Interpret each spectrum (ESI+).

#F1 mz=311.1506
133.102	274 = C10H13+ (loss of C6H10O6)
135.081	421 = C9H11O+ (loss of C7H12O5)
145.102	366 = C11H13+ (loss of C5H10O6)
149.060	262 = C9H9O2+ (loss of C7H14O4)
154.123	718
159.081	337 = C11H11O+ (loss of C5H12O5)
159.117	285 = C12H15+ (loss of C4H8O6)
163.076	382 = C10H11O2+ (loss of C6H12O4)
163.112	277 = C11H15O+ (loss of C5H8O5)
171.149	277
173.096	646 = C12H13O+ (loss of C4H10O5)
175.076	324 = C11H11O2+ (loss of C5H12O4)
177.055	326 = C10H9O3+ (loss of C6H14O3)
177.091	416 = C11H13O2+ (loss of C5H10O4)
187.112	429 = C13H15O+ (loss of C3H8O5)
191.071	600 = C11H11O3+ (loss of C5H12O3)
191.107	481 = C12H15O2+ (loss of C4H8O4)
201.091	436 = C13H13O2+ (loss of C3H10O4)
205.086	434
205.123	489 = C13H17O2+ (loss of C3H6O4)
215.107	444 = C14H15O2+ (loss of C2H8O4)
219.065	577
219.101	584
233.082	441 = C13H13O4+ (loss of C3H10O2)
233.117	1000
237.075	294
247.132	389
251.091	506
251.129	400 = C14H19O4+ (loss of C2H4O2)
261.112	501
265.144	375 = C15H21O4+ (loss of CH2O2)
275.128	331 = C16H19O4+ (loss of 2 H2O)
279.089	373
279.120	405
293.139	584 = C16H21O5+ (loss of H2O)
311.149	607 = C16H23O6+ precursor
Result: C16H23O6+; most likely C16H22O6 as [M+H]+. No structure assigned. Retention 3.9 min.

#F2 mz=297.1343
105.070	371 = C8H9+ (loss of C7H12O6)
107.086	402 = C8H11+ (loss of C7H10O6)
119.086	474 = C9H11+ (loss of C6H10O6)
121.102	359 = C9H13+ (loss of C6H8O6)
131.086	359 = C10H11+ (loss of C5H10O6)
133.102	340 = C10H13+ (loss of C5H8O6)
135.081	417 = C9H11O+ (loss of C6H10O5)
145.102	388 = C11H13+ (loss of C4H8O6)
149.096	358 = C10H13O+ (loss of C5H8O5)
159.081	515 = C11H11O+ (loss of C4H10O5)
159.117	450 = C12H15+ (loss of C3H6O6)
163.076	511 = C10H11O2+ (loss of C5H10O4)
173.096	649 = C12H13O+ (loss of C3H8O5)
177.055	413 = C10H9O3+ (loss of C5H12O3)
177.091	824 = C11H13O2+ (loss of C4H8O4)
187.112	417 = C13H15O+ (loss of C2H6O5)
191.071	428 = C11H11O3+ (loss of C4H10O3)
191.107	687 = C12H15O2+ (loss of C3H6O4)
201.091	470 = C13H13O2+ (loss of C2H8O4)
205.050	491
205.086	667 = C12H13O3+ (loss of C3H8O3)
205.123	424 = C13H17O2+ (loss of C2H4O4)
219.067	335 = C12H11O4+ (loss of C3H10O2)
219.102	1000 = C13H15O3+ (loss of C2H6O3)
219.137	349
223.096	348
233.117	487 = C14H17O3+ (loss of CH2O2 + H2O)
237.076	505
237.112	675
247.097	560 = C14H15O4+ (loss of CH6O2)
251.128	354
261.149	373
265.072	347
265.108	637 = C14H17O5+ (loss of CH4O)
279.124	725 = C15H19O5+ (loss of H2O)
297.134	562 = C15H21O6+ precursor
Result: C15H21O6+; most likely C15H20O6 as [M+H]+. No structure assigned. Retention 3.9 min.

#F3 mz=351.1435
123.081	250 = C8H11O+
145.101	260 = C11H13+
157.101	248 = C12H13+ (loss of C6H10O7)
159.081	257 = C11H11O+ (loss of C7H12O6)
161.096	239 = C11H13O+ (loss of C7H10O6)
171.117	237 = C13H15+ (loss of C5H8O7)
185.096	261 = C13H13O+ (loss of C5H10O6)
187.112	241
189.091	257 = C12H13O2+ (loss of C6H10O5)
199.112	242 = C14H15O+ (loss of C4H8O6)
213.092	296 = C14H13O2+ (loss of C4H10O5)
217.122	268 = C14H17O2+ (loss of C4H6O5)
227.108	335 = C15H15O2+ (loss of C3H8O5)
227.143	232 = C16H19O+ (loss of C2H4O6)
231.102	422
241.122	265
245.080	222
245.117	277
255.101	228
255.138	238
259.061	245
259.096	349
259.131	247
273.114	472 = C16H17O4+ (loss of C2H6O3)
273.150	303 = C17H21O3+ (loss of CH2O4)
287.130	280 = C17H19O4+ (loss of CH2O2 + H2O)
287.166	247
291.125	309 = C16H19O5+ (loss of C2H4O2)
301.110	224
305.140	247 = C17H21O5+ (loss of CH2O2)
315.161	231
319.083	231
319.122	365
333.134	315 = C18H21O6+ (loss of H2O)
333.171	365
351.144	1000 = C18H23O7+ precursor
Result: C18H23O7+; most likely C18H22O7 as [M+H]+. No structure assigned. Retention 4.0 min.

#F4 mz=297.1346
105.070	334 = C8H9+ (loss of C7H12O6)
107.086	403 = C8H11+ (loss of C7H10O6)
119.086	486 = C9H11+ (loss of C6H10O6)
121.102	328 = C9H13+ (loss of C6H8O6)
133.101	329 = C10H13+ (loss of C5H8O6)
135.081	470 = C9H11O+ (loss of C6H10O5)
145.101	372 = C11H13+ (loss of C4H8O6)
149.060	359 = C9H9O2+ (loss of C6H12O4)
149.096	541 = C10H13O+ (loss of C5H8O5)
159.081	669 = C11H11O+ (loss of C4H10O5)
159.117	360 = C12H15+ (loss of C3H6O6)
163.076	554 = C10H11O2+ (loss of C5H10O4)
163.112	374 = C11H15O+ (loss of C4H6O5)
173.096	472 = C12H13O+ (loss of C3H8O5)
177.055	521 = C10H9O3+ (loss of C5H12O3)
177.091	968 = C11H13O2+ (loss of C4H8O4)
187.112	331 = C13H15O+ (loss of C2H6O5)
191.070	500 = C11H11O3+ (loss of C4H10O3)
191.107	803 = C12H15O2+ (loss of C3H6O4)
195.102	419 = C11H15O3+ (loss of C4H6O3)
205.050	458
205.086	883 = C12H13O3+ (loss of C3H8O3)
205.123	398 = C13H17O2+ (loss of C2H4O4)
219.066	377 = C12H11O4+ (loss of C3H10O2)
219.102	1000 = C13H15O3+ (loss of C2H6O3)
219.136	386
223.096	373
233.118	427 = C14H17O3+ (loss of CH2O2 + H2O)
237.075	461
237.111	652
247.096	537
247.133	333
251.127	367
265.108	787 = C14H17O5+ (loss of CH4O)
279.124	498 = C15H19O5+ (loss of H2O)
297.135	642 = C15H21O6+ precursor
Result: C15H21O6+; most likely C15H20O6 as [M+H]+. No structure assigned. Retention 4.0 min.

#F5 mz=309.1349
119.086	292 = C9H11+ (loss of C7H10O6)
143.086	227 = C11H11+ (loss of C5H10O6)
147.081	303 = C10H11O+ (loss of C6H10O5)
157.102	254 = C12H13+ (loss of C4H8O6)
161.096	419 = C11H13O+ (loss of C5H8O5)
175.076	346 = C11H11O2+ (loss of C5H10O4)
175.112	319 = C12H15O+ (loss of C4H6O5)
185.096	250 = C13H13O+ (loss of C3H8O5)
189.055	340 = C11H9O3+ (loss of C5H12O3)
189.091	617 = C12H13O2+ (loss of C4H8O4)
189.127	323 = C13H17O+ (loss of C3H4O5)
203.071	263 = C12H11O3+ (loss of C4H10O3)
203.107	542 = C13H15O2+ (loss of C3H6O4)
207.101	237
217.050	445
217.086	401
217.123	353 = C14H17O2+ (loss of C2H4O4)
221.117	228
231.066	301 = C13H11O4+ (loss of C3H10O2)
231.102	711 = C14H15O3+ (loss of C2H6O3)
231.138	339 = C15H19O2+ (loss of CH2O4)
245.117	241
245.154	225
249.075	361
249.112	589
249.148	236
259.097	284 = C15H15O4+ (loss of CH6O2)
263.093	1000 = C14H15O5+ (loss of C2H6O)
263.129	290 = C15H19O4+ (loss of CH2O2)
273.150	306
277.072	303
277.109	357 = C15H17O5+ (loss of CH4O)
291.088	237
291.125	416 = C16H19O5+ (loss of H2O)
291.160	434
309.134	616 = C16H21O6+ precursor
Result: C16H21O6+; most likely C16H20O6 as [M+H]+. No structure assigned. Retention 4.0 min.

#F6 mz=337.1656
119.086	303 = C9H11+
147.081	292 = C10H11O+ (loss of C8H14O5)
157.102	345 = C12H13+ (loss of C6H12O6)
159.081	293 = C11H11O+ (loss of C7H14O5)
159.117	300 = C12H15+ (loss of C6H10O6)
161.096	314 = C11H13O+ (loss of C7H12O5)
171.117	408 = C13H15+ (loss of C5H10O6)
173.096	393 = C12H13O+ (loss of C6H12O5)
175.075	418 = C11H11O2+ (loss of C7H14O4)
185.096	312 = C13H13O+ (loss of C5H12O5)
189.091	425 = C12H13O2+ (loss of C6H12O4)
199.112	448 = C14H15O+ (loss of C4H10O5)
203.071	362 = C12H11O3+ (loss of C6H14O3)
203.107	362 = C13H15O2+ (loss of C5H10O4)
213.128	407 = C15H17O+ (loss of C3H8O5)
217.085	526
217.121	368
227.107	292 = C15H15O2+ (loss of C3H10O4)
231.102	501 = C14H15O3+ (loss of C4H10O3)
231.138	511
241.122	355
245.081	535
245.118	411 = C15H17O3+ (loss of C3H8O3)
259.097	542 = C15H15O4+ (loss of C3H10O2)
259.133	680
273.149	465 = C17H21O3+ (loss of CH2O2 + H2O)
277.108	436 = C15H17O5+ (loss of C3H8O)
277.142	529
287.129	364 = C17H19O4+ (loss of CH6O2)
291.159	315 = C17H23O4+ (loss of CH2O2)
301.145	426 = C18H21O4+ (loss of 2 H2O)
305.104	427
305.142	343
319.119	298
319.155	629 = C18H23O5+ (loss of H2O)
337.165	1000 = C18H25O6+ precursor
Result: C18H25O6+; most likely C18H24O6 as [M+H]+. No structure assigned. Retention 4.0 min.

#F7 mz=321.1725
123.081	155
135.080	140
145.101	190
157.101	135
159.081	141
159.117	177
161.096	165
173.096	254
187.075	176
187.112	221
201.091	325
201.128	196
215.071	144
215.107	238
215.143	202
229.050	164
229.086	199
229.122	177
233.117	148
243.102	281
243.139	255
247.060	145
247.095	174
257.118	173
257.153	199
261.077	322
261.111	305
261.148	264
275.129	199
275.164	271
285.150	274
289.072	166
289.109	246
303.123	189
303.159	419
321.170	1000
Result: Likely metal adduct ion. Retention 4.1 min.

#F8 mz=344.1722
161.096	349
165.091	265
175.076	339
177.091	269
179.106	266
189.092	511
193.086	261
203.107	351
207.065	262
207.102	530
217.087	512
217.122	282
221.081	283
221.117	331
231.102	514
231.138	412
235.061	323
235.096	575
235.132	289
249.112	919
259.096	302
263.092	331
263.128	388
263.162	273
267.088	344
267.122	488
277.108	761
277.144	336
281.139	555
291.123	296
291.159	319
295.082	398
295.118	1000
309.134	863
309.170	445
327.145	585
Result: Probably not a sample metabolite as such: calcium adduct ion, CaC13H31NO5Na+. Retention 4.1 min.

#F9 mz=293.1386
119.086	128 = C9H11+ (loss of C7H10O5)
135.081	123 = C9H11O+ (loss of C7H10O4)
145.101	183 = C11H13+ (loss of C5H8O5)
149.096	130 = C10H13O+ (loss of C6H8O4)
159.081	192 = C11H11O+ (loss of C5H10O4)
159.117	194 = C12H15+ (loss of C4H6O5)
173.060	151 = C11H9O2+ (loss of C5H12O3)
173.096	274 = C12H13O+ (loss of C4H8O4)
175.075	124 = C11H11O2+ (loss of C5H10O3)
177.091	129 = C11H13O2+ (loss of C5H8O3)
187.076	273 = C12H11O2+ (loss of C4H10O3)
187.112	348 = C13H15O+ (loss of C3H6O4)
189.092	209 = C12H13O2+ (loss of C4H8O3)
191.106	129
197.097	143 = C14H13O+ (loss of C2H8O4)
201.055	134
201.128	137 = C14H17O+ (loss of C2H4O4)
205.086	289 = C12H13O3+ (loss of C4H8O2)
205.122	200 = C13H17O2+ (loss of C3H4O3)
215.071	172 = C13H11O3+ (loss of C3H10O2)
215.107	310 = C14H15O2+ (loss of C2H6O3)
219.065	120 = C12H11O4+ (loss of C4H10O)
219.101	195
229.123	127 = C15H17O2+ (loss of CH2O2 + H2O)
233.045	132
233.081	302 = C13H13O4+ (loss of C3H8O)
233.117	442
243.102	148 = C15H15O3+ (loss of CH6O2)
247.096	135
247.133	214
261.075	203
261.113	264 = C15H17O4+ (loss of CH4O)
275.092	131
275.129	306 = C16H19O4+ (loss of H2O)
275.164	183
293.139	1000 = C16H21O5+ precursor
Result: The ion is C16H21O5+. Retention 4.1 min.

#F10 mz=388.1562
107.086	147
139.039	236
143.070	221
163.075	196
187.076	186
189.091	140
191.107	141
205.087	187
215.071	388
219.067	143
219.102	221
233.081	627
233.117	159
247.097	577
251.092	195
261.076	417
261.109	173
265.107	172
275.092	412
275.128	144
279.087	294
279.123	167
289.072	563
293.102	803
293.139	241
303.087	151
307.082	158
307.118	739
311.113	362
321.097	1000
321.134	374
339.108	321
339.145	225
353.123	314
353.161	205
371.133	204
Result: Likely metal adduct ion. Retention 4.1 min.

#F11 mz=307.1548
135.080	199 = C9H11O+ (loss of C8H12O4)
145.101	236 = C11H13+ (loss of C6H10O5)
159.081	264 = C11H11O+ (loss of C6H12O4)
159.117	229 = C12H15+ (loss of C5H8O5)
161.060	193 = C10H9O2+ (loss of C7H14O3)
161.097	183 = C11H13O+ (loss of C6H10O4)
173.097	337 = C12H13O+ (loss of C5H10O4)
175.112	174 = C12H15O+ (loss of C5H8O4)
177.091	173 = C11H13O2+ (loss of C6H10O3)
187.076	399 = C12H11O2+ (loss of C5H12O3)
187.112	362 = C13H15O+ (loss of C4H8O4)
191.107	176 = C12H15O2+ (loss of C5H8O3)
201.091	328 = C13H13O2+ (loss of C4H10O3)
201.128	290 = C14H17O+ (loss of C3H6O4)
205.086	197 = C12H13O3+ (loss of C5H10O2)
215.071	794
215.106	268
219.102	333 = C13H15O3+ (loss of C4H8O2)
219.138	181
229.087	312 = C14H13O3+ (loss of C3H10O2)
229.122	459 = C15H17O2+ (loss of C2H6O3)
233.081	270 = C13H13O4+ (loss of C4H10O)
233.117	289
243.066	669
243.138	170
247.060	249
247.097	490 = C14H15O4+ (loss of C3H8O)
247.134	538 = C15H19O3+ (loss of C2H4O2)
261.148	286
275.056	179
275.092	313
275.127	280
289.109	257
289.144	583 = C17H21O4+ (loss of H2O)
289.180	235
307.154	1000 = C17H23O5+ precursor
Result: The ion is C17H23O5+. Retention 4.1 min.

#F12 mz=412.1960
99.045	176 = C5H7O2+
167.071	142 = C9H11O3+
215.107	94 = C14H15O2+ (loss of C6H15NO6)
217.123	96 = C14H17O2+ (loss of C6H13NO6)
229.122	101
239.108	87
257.118	94
257.154	114 = C17H21O2+ (loss of C3H9NO6)
259.134	91 = C16H19O3+ (loss of C4H11NO5)
271.135	106 = C17H19O3+ (loss of C3H11NO5)
271.168	143
275.166	107 = C17H23O3+ (loss of C3H7NO5)
285.114	126 = C17H17O4+ (loss of C3H13NO4)
285.150	154 = C18H21O3+ (loss of C2H9NO5)
289.145	98 = C17H21O4+ (loss of C3H9NO4)
299.129	133 = C18H19O4+ (loss of C2H11NO4)
299.166	443 = C19H23O3+ (loss of CH7NO5)
301.182	85 = C19H25O3+ (loss of CH5NO5)
303.124	111 = C17H19O5+ (loss of C3H11NO3)
303.161	174 = C18H23O4+ (loss of C2H7NO4)
317.103	92 = C17H17O6+ (loss of C3H13NO2)
317.140	186 = C18H21O5+ (loss of C2H9NO3)
317.177	305 = C19H25O4+ (loss of CH5NO4)
327.159	402
331.155	99 = C19H23O5+ (loss of CH7NO3)
331.192	87
345.134	146 = C19H21O6+ (loss of CH9NO2)
345.172	625
349.166	117 = C19H25O6+ (loss of CH5NO2)
359.186	107
363.108	103
363.144	105 = C19H23O7+ (loss of CH7NO)
363.181	1000
377.160	247 = C20H25O7+ (loss of H2O + NH3)
377.199	178
395.171	122 = C20H27O8+ (loss of NH3)
Result: C20H30NO8+; most likely C20H26O8 as [M+NH4]+. No structure assigned. Retention 4.2 min.

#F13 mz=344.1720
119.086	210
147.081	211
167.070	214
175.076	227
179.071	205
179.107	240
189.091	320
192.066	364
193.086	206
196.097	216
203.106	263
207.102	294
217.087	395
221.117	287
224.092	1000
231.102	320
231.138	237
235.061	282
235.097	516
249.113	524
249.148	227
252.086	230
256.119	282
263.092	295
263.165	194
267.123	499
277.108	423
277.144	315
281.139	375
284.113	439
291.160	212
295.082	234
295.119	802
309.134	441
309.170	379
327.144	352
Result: Probably not a sample metabolite as such: calcium adduct ion, CaC13H31NO5Na+. Retention 4.2 min.

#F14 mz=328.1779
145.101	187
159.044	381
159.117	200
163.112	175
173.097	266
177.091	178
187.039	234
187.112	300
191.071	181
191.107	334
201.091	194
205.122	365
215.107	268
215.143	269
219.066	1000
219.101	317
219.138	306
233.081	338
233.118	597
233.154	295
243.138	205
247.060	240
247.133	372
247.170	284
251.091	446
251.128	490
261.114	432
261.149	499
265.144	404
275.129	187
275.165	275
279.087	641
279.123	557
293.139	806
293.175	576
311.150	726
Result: Small ions: 163.112 C11H15O+, 159.117 C12H15+, 145.101 C11H13+. Retention 4.2 min.

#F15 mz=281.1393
105.070	315 = C8H9+ (loss of C7H12O5)
119.086	353 = C9H11+ (loss of C6H10O5)
133.065	240 = C9H9O+ (loss of C6H12O4)
133.101	373 = C10H13+ (loss of C5H8O5)
135.081	265 = C9H11O+ (loss of C6H10O4)
145.101	225 = C11H13+ (loss of C4H8O5)
147.080	316 = C10H11O+ (loss of C5H10O4)
147.117	269 = C11H15+ (loss of C4H6O5)
151.076	290 = C9H11O2+ (loss of C6H10O3)
153.055	924 = C8H9O3+ (loss of C7H12O2)
157.101	265 = C12H13+ (loss of C3H8O5)
161.060	287 = C10H9O2+ (loss of C5H12O3)
161.096	569 = C11H13O+ (loss of C4H8O4)
165.091	250 = C10H13O2+ (loss of C5H8O3)
175.076	320 = C11H11O2+ (loss of C4H10O3)
175.112	525 = C12H15O+ (loss of C3H6O4)
179.106	217
189.054	260
189.091	472 = C12H13O2+ (loss of C3H8O3)
189.127	253 = C13H17O+ (loss of C2H4O4)
193.086	367 = C11H13O3+ (loss of C4H8O2)
193.123	306 = C12H17O2+ (loss of C3H4O3)
203.107	750 = C13H15O2+ (loss of C2H6O3)
207.065	227
207.102	411 = C12H15O3+ (loss of C3H6O2)
221.081	430 = C12H13O4+ (loss of C3H8O)
221.117	1000
225.075	252
231.101	376
231.137	236
235.133	398 = C14H19O3+ (loss of CH2O2)
249.076	243
249.112	769 = C14H17O4+ (loss of CH4O)
263.129	502 = C15H19O4+ (loss of H2O)
263.162	242
281.139	979 = C15H21O5+ precursor
Result: The ion is C15H21O5+. Retention 4.3 min.

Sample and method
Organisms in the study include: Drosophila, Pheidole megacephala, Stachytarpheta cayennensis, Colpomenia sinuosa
MS platform: Q Exactive
Run details: method: C18 reverse phase, positive mode, Q Exactive; material: seawater dissolved organic matter; latitude and longitude as deposited: 21.62 N, 158.01 W; extract: methanol (100%)
Study: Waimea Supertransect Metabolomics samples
